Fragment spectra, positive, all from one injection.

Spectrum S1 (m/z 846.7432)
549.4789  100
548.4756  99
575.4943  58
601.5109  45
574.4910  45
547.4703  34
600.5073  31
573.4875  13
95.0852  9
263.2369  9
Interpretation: The ion is C53H98NO6+. The selected precursor is its M+2 isotope peak. Retention 1599 s.

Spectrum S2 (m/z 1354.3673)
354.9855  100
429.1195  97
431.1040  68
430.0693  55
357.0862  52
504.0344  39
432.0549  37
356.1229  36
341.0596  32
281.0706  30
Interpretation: Likely siloxane background ion. A better scan would help confirm this. Confidence 0.93. Retention 1580 s.

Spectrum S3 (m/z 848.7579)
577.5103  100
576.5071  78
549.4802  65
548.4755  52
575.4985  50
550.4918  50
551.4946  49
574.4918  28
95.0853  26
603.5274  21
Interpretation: Best ion formula, uncertain: C53H100NO6+. The selected precursor is its M+2 isotope peak. Retention 1624 s.

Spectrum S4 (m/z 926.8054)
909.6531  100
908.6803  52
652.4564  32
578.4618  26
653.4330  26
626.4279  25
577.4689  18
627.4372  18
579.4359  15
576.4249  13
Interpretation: The ion is C59H106NO6+. The selected precursor is its M+2 isotope peak. Retention 1645 s.

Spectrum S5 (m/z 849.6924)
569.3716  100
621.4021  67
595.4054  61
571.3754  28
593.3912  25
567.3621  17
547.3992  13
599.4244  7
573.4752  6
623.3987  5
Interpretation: Best ion formula, uncertain: C55H93O6+. A better scan would help confirm this. Much of the strong signal is not assigned to this ion. Retention 1601 s.

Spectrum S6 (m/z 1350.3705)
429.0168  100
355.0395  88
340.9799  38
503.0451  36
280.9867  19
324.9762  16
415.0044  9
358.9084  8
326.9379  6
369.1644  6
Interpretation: Likely siloxane background ion. A better scan would help confirm this. Confidence 0.93. Retention 1579 s.

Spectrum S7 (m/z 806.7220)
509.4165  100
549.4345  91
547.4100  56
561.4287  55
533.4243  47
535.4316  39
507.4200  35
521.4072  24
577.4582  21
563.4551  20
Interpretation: Best ion formula, uncertain: C50H96NO6+. Retention 1618 s.

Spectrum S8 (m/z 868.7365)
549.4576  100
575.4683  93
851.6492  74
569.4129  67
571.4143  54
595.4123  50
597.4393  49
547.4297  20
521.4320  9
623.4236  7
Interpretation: Best ion formula, uncertain: C55H98NO6+. Retention 1597 s.

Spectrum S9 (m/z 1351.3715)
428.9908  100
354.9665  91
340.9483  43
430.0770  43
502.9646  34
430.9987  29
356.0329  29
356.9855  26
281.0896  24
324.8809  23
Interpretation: Likely siloxane background ion. A better scan would help confirm this. Confidence 0.93. Retention 1578 s.

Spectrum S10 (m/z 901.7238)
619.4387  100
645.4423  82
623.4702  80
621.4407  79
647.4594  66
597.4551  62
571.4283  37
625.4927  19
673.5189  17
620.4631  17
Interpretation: The ion is C57H98NaO6+. A better scan would help confirm this. Retention 1617 s.

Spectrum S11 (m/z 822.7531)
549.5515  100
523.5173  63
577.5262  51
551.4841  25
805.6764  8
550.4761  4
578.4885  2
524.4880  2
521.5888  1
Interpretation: Best ion formula, uncertain: C51H100NO6+. A better scan would help confirm this. Retention 1651 s.

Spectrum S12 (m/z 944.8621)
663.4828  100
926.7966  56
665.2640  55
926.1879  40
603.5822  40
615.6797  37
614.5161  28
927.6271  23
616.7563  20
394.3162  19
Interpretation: Best ion formula, uncertain: C60H114NO6+. Much of the strong signal is not assigned to this ion. Retention 1659 s.

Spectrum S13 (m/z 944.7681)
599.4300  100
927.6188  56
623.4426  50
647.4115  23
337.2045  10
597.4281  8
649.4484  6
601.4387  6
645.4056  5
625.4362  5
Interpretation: Best ion formula, uncertain: C61H102NO6+. Retention 1585 s.

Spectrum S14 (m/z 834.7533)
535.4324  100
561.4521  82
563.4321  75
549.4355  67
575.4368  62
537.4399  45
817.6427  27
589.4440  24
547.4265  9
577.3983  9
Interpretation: The ion is C52H100NO6+. A better scan would help confirm this. Much of the strong signal is not assigned to this ion. Retention 1639 s.

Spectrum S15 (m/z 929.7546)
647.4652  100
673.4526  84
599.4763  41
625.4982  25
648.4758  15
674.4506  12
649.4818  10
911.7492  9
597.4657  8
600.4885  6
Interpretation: The ion is C59H102NaO6+. A better scan would help confirm this. Retention 1648 s.

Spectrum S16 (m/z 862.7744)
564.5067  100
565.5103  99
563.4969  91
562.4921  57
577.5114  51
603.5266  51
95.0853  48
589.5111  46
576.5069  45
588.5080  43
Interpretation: Best ion formula, uncertain: C54H102NO6+. The selected precursor is its M+2 isotope peak. Retention 1643 s.

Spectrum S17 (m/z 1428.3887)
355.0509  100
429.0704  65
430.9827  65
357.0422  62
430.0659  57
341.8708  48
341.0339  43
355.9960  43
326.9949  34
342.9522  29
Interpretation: Likely siloxane background ion. A better scan would help confirm this. Confidence 0.93. Retention 1599 s.

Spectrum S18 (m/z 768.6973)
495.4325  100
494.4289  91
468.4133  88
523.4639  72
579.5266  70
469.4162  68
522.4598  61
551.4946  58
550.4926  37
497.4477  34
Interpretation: Best ion formula, uncertain: C47H92NO6+. The selected precursor is its M+2 isotope peak. Retention 1590 s.

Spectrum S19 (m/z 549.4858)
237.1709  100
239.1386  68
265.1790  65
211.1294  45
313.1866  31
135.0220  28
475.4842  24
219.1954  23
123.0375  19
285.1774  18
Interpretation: The ion is C35H65O4+. A better scan would help confirm this. Much of the strong signal is not assigned to this ion. Retention 1655 s.

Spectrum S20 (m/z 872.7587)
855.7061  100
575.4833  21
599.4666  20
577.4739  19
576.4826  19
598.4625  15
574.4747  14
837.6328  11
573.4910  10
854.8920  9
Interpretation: Best ion formula, uncertain: C55H100NO6+. The selected precursor is its M+2 isotope peak. Retention 1609 s.

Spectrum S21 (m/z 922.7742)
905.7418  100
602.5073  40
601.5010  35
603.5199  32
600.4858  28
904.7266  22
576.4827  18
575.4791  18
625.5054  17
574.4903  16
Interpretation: Best ion formula, uncertain: C59H102NO6+. The selected precursor is its M+2 isotope peak. Retention 1603 s.

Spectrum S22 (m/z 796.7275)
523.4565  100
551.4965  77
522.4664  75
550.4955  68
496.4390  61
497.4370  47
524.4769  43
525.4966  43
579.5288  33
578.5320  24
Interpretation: Best ion formula, uncertain: C49H96NO6+. The selected precursor is its M+2 isotope peak. Retention 1624 s.

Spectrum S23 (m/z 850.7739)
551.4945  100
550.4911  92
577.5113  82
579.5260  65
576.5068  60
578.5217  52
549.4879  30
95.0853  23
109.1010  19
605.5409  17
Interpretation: The ion is C53H102NO6+. The selected precursor is its M+2 isotope peak. Retention 1652 s.

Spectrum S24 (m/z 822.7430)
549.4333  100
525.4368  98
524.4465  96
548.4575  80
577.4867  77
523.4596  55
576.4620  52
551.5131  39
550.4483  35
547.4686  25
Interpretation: Best ion formula, uncertain: C51H98NO6+. The selected precursor is its M+2 isotope peak. Retention 1633 s.

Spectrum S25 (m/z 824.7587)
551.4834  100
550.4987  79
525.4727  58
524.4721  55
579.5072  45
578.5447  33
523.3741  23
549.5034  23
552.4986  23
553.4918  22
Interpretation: The ion is C51H100NO6+. The selected precursor is its M+2 isotope peak. Retention 1655 s.

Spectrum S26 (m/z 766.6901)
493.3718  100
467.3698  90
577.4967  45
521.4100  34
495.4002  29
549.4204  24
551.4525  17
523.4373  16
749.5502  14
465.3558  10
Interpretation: Best ion formula, uncertain: C47H92NO6+. Much of the strong signal is not assigned to this ion. Retention 1597 s.

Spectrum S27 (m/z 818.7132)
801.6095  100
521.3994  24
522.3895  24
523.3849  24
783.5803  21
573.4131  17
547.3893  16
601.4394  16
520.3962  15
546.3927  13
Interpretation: Best ion formula, uncertain: C51H94NO6+. The selected precursor is its M+2 isotope peak. Retention 1569 s.

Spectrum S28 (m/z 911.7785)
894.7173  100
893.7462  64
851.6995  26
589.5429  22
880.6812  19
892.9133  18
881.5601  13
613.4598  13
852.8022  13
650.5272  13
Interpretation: The ion is C57H103N2O6+. Another ion of the same compound would help confirm this. Retention 1607 s.

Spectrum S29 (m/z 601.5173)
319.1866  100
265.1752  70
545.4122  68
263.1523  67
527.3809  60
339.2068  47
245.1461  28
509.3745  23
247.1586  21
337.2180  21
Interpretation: Best ion formula, uncertain: C39H69O4+. A better scan would help confirm this. Much of the strong signal is not assigned to this ion. Retention 1659 s.

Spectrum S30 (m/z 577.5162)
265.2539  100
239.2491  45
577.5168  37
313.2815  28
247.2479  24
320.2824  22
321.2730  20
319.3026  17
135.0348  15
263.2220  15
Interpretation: Best ion formula, uncertain: C37H69O4+. A better scan would help confirm this. Much of the strong signal is not assigned to this ion. Retention 1657 s.

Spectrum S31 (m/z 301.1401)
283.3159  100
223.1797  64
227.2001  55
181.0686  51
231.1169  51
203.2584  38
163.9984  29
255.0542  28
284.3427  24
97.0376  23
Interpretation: Best ion formula, uncertain: C16H22NaO4+. A better scan would help confirm this. Retention 1570 s.

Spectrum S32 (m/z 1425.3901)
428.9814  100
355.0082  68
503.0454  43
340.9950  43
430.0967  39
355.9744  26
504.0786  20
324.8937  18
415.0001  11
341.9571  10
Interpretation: Likely siloxane background ion. A better scan would help confirm this. Confidence 0.93. Retention 1595 s.

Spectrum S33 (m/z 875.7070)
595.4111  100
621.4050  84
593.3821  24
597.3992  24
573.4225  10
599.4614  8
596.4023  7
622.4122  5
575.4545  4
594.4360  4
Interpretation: The ion is C55H96NaO6+. A better scan would help confirm this. Much of the strong signal is not assigned to this ion. Retention 1603 s.

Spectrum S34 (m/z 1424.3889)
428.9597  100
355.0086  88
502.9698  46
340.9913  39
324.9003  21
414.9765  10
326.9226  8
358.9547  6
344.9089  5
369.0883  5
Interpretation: Likely siloxane background ion. A better scan would help confirm this. Confidence 0.93. Retention 1597 s.

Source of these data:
Sample origin: Homo sapiens
Acquired on: LTQ Velos ETD
Study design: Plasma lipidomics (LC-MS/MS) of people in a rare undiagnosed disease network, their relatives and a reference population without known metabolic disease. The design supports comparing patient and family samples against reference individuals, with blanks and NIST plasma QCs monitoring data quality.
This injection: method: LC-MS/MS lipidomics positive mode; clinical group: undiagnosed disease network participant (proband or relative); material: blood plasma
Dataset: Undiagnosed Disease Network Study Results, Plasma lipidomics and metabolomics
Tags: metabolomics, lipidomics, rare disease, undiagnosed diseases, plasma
